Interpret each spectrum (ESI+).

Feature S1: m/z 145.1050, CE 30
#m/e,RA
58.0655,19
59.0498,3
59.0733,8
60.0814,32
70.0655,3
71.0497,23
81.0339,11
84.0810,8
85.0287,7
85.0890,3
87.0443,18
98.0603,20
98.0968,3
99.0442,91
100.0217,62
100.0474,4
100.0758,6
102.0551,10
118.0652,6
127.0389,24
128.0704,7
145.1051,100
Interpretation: Ion formula C7H14NO2+; adduct and structure open. What was isolated is the M+1 isotope of that ion. Estimated probability 0.97. The spectrum may be mixed. RT = 1.8 min

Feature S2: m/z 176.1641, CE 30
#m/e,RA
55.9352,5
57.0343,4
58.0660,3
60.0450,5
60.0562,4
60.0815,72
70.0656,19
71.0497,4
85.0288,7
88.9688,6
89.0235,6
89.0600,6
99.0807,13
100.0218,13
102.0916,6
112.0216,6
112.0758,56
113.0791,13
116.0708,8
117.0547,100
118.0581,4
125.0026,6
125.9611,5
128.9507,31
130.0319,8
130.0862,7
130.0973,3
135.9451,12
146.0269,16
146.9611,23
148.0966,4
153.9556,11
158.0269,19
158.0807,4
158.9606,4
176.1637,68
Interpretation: Best ion formula, uncertain: C9H22NO2+. The spectrum may be mixed. RT = 1.8 min

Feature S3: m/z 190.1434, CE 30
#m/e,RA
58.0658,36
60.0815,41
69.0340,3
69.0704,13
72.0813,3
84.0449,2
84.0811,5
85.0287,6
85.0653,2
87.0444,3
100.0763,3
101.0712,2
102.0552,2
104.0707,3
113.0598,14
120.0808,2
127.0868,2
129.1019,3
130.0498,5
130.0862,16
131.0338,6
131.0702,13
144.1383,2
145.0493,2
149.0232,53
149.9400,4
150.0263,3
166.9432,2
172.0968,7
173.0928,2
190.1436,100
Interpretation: Best ion formula, uncertain: C9H20NO3+. Estimated probability 0.87. The spectrum may be mixed. RT = 1.8 min.
Peaks:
- 58.0658 = C3H8N+
- 60.0815 = C3H10N+
- 69.0340 = C4H5O+
- 69.0704 = C5H9+
- 72.0813 = C4H10N+
- 84.0449 = C4H6NO+
- 84.0811 = C5H10N+
- 85.0287 = C4H5O2+
- 85.0653 = C5H9O+
- 87.0444 = C4H7O2+
- 100.0763 = C5H10NO+ (C4H10O2 lost)
- 104.0707 = C4H10NO2+ (C5H10O lost)
- 113.0598 = C6H9O2+ (C3H11NO lost)
- 130.0862 = C6H12NO2+ (C3H8O lost)
- 131.0702 = C6H11O3+ (C3H9N lost)
- 190.1436 = C9H20NO3+ (precursor)

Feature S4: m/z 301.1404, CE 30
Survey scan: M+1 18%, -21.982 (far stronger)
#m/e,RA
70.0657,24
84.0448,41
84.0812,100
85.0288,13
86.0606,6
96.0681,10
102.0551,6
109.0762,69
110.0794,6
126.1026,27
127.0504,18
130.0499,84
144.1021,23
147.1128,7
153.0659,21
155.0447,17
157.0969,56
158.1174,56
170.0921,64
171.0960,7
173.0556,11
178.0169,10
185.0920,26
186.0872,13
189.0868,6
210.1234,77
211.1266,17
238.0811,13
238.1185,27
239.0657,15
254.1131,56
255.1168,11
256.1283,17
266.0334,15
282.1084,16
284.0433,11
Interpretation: By mass alone: 173.0556 C6H9N2O4+, 153.0659 C7H9N2O2+, 147.1128 C6H15N2O2+, 144.1021 C7H14NO2+, 130.0499 C5H8NO3+, 127.0504 C5H7N2O2+, 126.1026 C6H12N3+, 109.0762 C6H9N2+, 102.0551 C4H8NO2+, 86.0606 C4H8NO+, 85.0288 C4H5O2+, 84.0812 C5H10N+, 84.0448 C4H6NO+, 70.0657 C4H8N+. RT = 1.8 min

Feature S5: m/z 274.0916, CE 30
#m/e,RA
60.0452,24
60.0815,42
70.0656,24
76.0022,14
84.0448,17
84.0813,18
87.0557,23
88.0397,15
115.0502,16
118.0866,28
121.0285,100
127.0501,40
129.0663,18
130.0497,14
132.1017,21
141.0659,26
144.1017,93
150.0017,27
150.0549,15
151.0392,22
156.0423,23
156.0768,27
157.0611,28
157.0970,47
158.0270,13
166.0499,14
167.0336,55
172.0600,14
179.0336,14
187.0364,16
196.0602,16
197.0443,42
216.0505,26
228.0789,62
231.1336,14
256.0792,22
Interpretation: Best ion formula, uncertain: C11H16NO7+. Estimated probability 0.86. The spectrum may be mixed. RT = 1.8 min.
Peaks:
- 60.0452 = C2H6NO+
- 60.0815 = C3H10N+
- 70.0656 = C4H8N+
- 76.0022 = CH2NO3+
- 84.0448 = C4H6NO+
- 84.0813 = C5H10N+
- 88.0397 = C3H6NO2+
- 118.0866 = C5H12NO2+
- 121.0285 = C7H5O2+
- 130.0497 = C5H8NO3+
- 144.1017 = C7H14NO2+
- 150.0549 = C8H8NO2+
- 151.0392 = C8H7O3+
- 156.0423 = C7H8O4+•
- 166.0499 = C8H8NO3+
- 167.0336 = C8H7O4+
- 172.0600 = C7H10NO4+
- 179.0336 = C9H7O4+ (C2H9NO3 lost)
- 196.0602 = C9H10NO4+ (C2H6O3 lost)
- 197.0443 = C9H9O5+ (C2H7NO2 lost)
- 216.0505 = C8H10NO6+ (C3H6O lost)
Chance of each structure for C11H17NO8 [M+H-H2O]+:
- 30% 5-N-Acetyl-2-deoxy-2,3-didehydro-neuraminic acid, CC(=O)NC1C(O)C=C(C(=O)O)OC1C(O)C(O)CO
- 70% not listed

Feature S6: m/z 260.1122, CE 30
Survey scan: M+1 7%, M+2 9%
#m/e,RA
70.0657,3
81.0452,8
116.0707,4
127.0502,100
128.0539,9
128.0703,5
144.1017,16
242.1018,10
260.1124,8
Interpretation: Ion formula C11H18NO6+; adduct and structure open. This scan alone may not settle the call. Some main peaks are unassigned, so the spectrum may be mixed. RT = 1.8 min

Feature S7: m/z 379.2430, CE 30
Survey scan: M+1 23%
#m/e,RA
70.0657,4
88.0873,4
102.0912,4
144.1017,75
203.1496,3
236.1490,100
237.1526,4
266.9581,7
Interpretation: Ranked ion formulas (unconfirmed): C17H35N2O7+, score 0.66. Under C17H35N2O7+: fragments: 236.1490 C10H22NO5+, 144.1017 C7H14NO2+. RT = 1.8 min

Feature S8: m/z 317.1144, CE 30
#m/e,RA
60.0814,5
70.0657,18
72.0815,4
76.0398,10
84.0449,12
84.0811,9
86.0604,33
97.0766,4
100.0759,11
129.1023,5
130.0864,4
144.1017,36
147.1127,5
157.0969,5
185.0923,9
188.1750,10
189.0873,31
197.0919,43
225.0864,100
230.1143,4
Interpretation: By mass alone: 100.0759 C5H10NO+, 86.0604 C4H8NO+, 84.0811 C5H10N+, 84.0449 C4H6NO+, 76.0398 C2H6NO2+, 70.0657 C4H8N+, 60.0814 C3H10N+. RT = 1.8 min

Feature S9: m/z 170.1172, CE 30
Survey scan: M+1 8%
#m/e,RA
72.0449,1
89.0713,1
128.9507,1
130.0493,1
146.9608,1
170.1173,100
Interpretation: Best ion formula, uncertain: C9H16NO2+. This scan alone may not settle the call. RT = 1.8 min

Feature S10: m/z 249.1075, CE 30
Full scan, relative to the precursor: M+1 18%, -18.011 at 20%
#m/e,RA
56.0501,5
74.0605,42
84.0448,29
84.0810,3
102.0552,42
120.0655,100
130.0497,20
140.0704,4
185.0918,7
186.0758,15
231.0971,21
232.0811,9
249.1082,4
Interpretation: Likely gamma-glutamylthreonine, CC(O)C(NC(=O)CCC(N)C(=O)O)C(=O)O (C9H16N2O6, [M+H]+). Estimated probability 0.77. RT = 1.8 min.
Peaks:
- 56.0501 = C3H6N+
- 74.0605 = C3H8NO+
- 84.0448 = C4H6NO+
- 102.0552 = C4H8NO2+ (*CCC(N)C(=O)O)
- 120.0655 = C4H10NO3+ (*NC(C(=O)O)C(C)O)
- 130.0497 = C5H8NO3+ (*C(=O)CCC(N)C(=O)O)
- 140.0704 = C7H10NO2+
- 185.0918 = C8H13N2O3+ (CH2O2 + H2O lost)
- 186.0758 = C8H12NO4+ (CH5NO2 lost)
- 231.0971 = C9H15N2O5+ (H2O lost)
- 232.0811 = C9H14NO6+ (NH3 lost)
- 249.1082 = C9H17N2O6+ (precursor)
Chance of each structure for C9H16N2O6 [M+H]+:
- 77% gamma-glutamylthreonine, CC(O)C(NC(=O)CCC(N)C(=O)O)C(=O)O
- 23% not listed

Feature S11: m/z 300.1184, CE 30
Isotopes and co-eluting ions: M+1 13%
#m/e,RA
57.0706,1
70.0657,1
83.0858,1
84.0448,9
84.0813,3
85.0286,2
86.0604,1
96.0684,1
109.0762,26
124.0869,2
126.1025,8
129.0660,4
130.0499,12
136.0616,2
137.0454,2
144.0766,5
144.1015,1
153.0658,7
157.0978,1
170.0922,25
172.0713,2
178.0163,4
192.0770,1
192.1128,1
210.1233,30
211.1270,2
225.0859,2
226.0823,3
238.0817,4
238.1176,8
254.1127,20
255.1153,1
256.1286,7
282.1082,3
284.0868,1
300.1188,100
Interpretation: [M+H]+ of C12H17N3O6; probably Cn1cncc1CC(NC(CCC(=O)O)C(=O)O)C(=O)O or a near isomer. Class: Carboxylic acids and derivatives. Estimated probability 0.87. RT = 1.8 min.
Peaks:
- 84.0448 = C4H6NO+
- 84.0813 = C5H10N+
- 85.0286 = C4H5O2+
- 86.0604 = C4H8NO+
- 109.0762 = C6H9N2+
- 124.0869 = C6H10N3+
- 126.1025 = C6H12N3+
- 129.0660 = C5H9N2O2+
- 130.0499 = C5H8NO3+
- 136.0616 = C4H10NO4+
- 137.0454 = C4H9O5+
- 144.0766 = C5H10N3O2+
- 153.0658 = C7H9N2O2+
- 170.0922 = C7H12N3O2+
- 172.0713 = C6H10N3O3+
- 192.1128 = C10H14N3O+
- 210.1233 = C10H16N3O2+ (C2H2O4 lost)
- 226.0823 = C9H12N3O4+ (C3H6O2 lost)
- 238.0817 = C10H12N3O4+ (C2H6O2 lost)
- 282.1082 = C12H16N3O5+ (H2O lost)
- 300.1188 = C12H18N3O6+ (precursor)
Chance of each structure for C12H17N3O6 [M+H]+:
- 27% Cn1cncc1CC(NC(CCC(=O)O)C(=O)O)C(=O)O
- 73% not listed

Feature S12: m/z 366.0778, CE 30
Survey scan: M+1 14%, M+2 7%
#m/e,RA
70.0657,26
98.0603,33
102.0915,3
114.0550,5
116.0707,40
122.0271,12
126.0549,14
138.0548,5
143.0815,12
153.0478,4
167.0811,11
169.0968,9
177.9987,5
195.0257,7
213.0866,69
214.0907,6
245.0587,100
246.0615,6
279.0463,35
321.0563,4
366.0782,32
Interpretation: Best ion formula, uncertain: C12H20N3O6S2+. Estimated probability 0.51. RT = 1.8 min.
Peaks:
- 70.0657 = C4H8N+
- 98.0603 = C5H8NO+
- 114.0550 = C5H8NO2+
- 116.0707 = C5H10NO2+
- 122.0271 = C3H8NO2S+
- 126.0549 = C6H8NO2+
- 138.0548 = C7H8NO2+
- 143.0815 = C6H11N2O2+
- 167.0811 = C8H11N2O2+
- 169.0968 = C8H13N2O2+
- 177.9987 = C5H8NO2S2+
- 195.0257 = C5H11N2O2S2+
- 213.0866 = C9H13N2O4+
- 245.0587 = C9H13N2O4S+
- 279.0463 = C9H15N2O4S2+ (C3H5NO2 lost)
- 366.0782 = C12H20N3O6S2+ (precursor)

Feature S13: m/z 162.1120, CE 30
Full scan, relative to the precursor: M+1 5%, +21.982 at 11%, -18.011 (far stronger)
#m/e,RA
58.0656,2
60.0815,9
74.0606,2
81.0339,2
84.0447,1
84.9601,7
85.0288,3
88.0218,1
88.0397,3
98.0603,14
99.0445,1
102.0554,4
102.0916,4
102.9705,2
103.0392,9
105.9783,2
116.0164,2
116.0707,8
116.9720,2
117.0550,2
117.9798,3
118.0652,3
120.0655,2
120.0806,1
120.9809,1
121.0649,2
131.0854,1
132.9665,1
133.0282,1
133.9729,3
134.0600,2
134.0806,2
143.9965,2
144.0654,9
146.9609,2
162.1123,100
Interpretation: Best ion formula, uncertain: C7H16NO3+. Estimated probability 0.86. RT = 1.8 min.
Peaks:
- 58.0656 = C3H8N+
- 60.0815 = C3H10N+
- 74.0606 = C3H8NO+ (C4H8O2 lost)
- 81.0339 = C5H5O+ (C2H11NO2 lost)
- 84.0447 = C4H6NO+ (C3H10O2 lost)
- 85.0288 = C4H5O2+ (C3H11NO lost)
- 88.0397 = C3H6NO2+ (C4H10O lost)
- 98.0603 = C5H8NO+ (C2H8O2 lost)
- 99.0445 = C5H7O2+ (C2H9NO lost)
- 102.0554 = C4H8NO2+ (C3H8O lost)
- 102.0916 = C5H12NO+ (C2H4O2 lost)
- 103.0392 = C4H7O3+ (C3H9N lost)
- 116.0707 = C5H10NO2+ (C2H6O lost)
- 117.0550 = C5H9O3+ (C2H7N lost)
- 120.0655 = C4H10NO3+ (C3H6 lost)
- 134.0806 = C5H12NO3+ (C2H4 lost)
- 162.1123 = C7H16NO3+ (precursor)

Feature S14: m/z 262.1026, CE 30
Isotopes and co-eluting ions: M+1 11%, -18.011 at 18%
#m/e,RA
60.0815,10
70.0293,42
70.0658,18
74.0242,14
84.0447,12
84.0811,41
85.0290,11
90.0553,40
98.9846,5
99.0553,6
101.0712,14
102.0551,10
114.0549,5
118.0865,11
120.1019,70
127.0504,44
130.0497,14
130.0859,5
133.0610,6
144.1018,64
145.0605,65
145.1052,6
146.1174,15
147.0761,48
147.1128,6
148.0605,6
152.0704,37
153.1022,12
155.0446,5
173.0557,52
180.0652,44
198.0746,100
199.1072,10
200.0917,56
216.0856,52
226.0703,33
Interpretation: C9H16N3O6+; most likely C9H15N3O6 as [M+H]+. No structure assigned. Estimated probability 0.96. RT = 1.9 min.
Peaks:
- 60.0815 = C3H10N+
- 70.0293 = C3H4NO+
- 70.0658 = C4H8N+
- 74.0242 = C2H4NO2+
- 84.0447 = C4H6NO+
- 84.0811 = C5H10N+
- 85.0290 = C4H5O2+
- 90.0553 = C3H8NO2+
- 99.0553 = C4H7N2O+
- 101.0712 = C4H9N2O+
- 102.0551 = C4H8NO2+
- 114.0549 = C5H8NO2+
- 118.0865 = C5H12NO2+
- 120.1019 = C5H14NO2+
- 127.0504 = C5H7N2O2+
- 130.0497 = C5H8NO3+
- 130.0859 = C6H12NO2+
- 133.0610 = C4H9N2O3+
- 144.1018 = C7H14NO2+
- 145.0605 = C5H9N2O3+
- 146.1174 = C7H16NO2+
- 147.0761 = C5H11N2O3+
- 147.1128 = C6H15N2O2+
- 148.0605 = C5H10NO4+
- 152.0704 = C8H10NO2+
- 153.1022 = C8H13N2O+
- 155.0446 = C6H7N2O3+
- 173.0557 = C6H9N2O4+ (C3H7NO2 lost)

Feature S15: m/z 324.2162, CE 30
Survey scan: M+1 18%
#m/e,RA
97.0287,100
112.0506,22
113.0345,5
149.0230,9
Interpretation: Best ion formula, uncertain: C18H30NO4+. This spectrum alone may not be enough to confirm it. Estimated probability 0.84. RT = 1.9 min.
Peaks:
- 97.0287 = C5H5O2+
- 149.0230 = C8H5O3+
Chance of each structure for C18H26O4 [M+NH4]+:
- 28% Dipentyl phthalate, CCCCCOC(=O)c1ccccc1C(=O)OCCCCC
- 72% not listed

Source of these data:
Organism: Mus musculus
MS platform: Thermo Q Exactive Orbitrap
Strain: C57BL/6
Method: positive mode
Treatment: unilateral ischemia-reperfusion (UIR)
Material: kidney
Time: day 21 after surgery
This injection: surgery: UIR
Title: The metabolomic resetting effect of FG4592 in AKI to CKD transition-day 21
